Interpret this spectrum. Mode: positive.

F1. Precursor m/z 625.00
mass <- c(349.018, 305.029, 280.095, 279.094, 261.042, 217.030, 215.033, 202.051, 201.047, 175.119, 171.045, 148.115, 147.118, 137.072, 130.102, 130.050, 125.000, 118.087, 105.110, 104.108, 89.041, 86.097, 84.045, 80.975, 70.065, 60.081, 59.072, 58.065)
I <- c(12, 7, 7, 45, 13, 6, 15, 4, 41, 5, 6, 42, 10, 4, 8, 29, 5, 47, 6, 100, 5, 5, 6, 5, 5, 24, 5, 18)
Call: Likely inorganic or metal-containing ion. This scan alone may not settle the call. Estimated probability 0.78. Retention time: 0.4 min.

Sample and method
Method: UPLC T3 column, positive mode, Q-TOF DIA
Run type: pooled QC
Project: CoverCrop RootExudates LCMS/MS DIA
Keywords: cover crops, root exudates
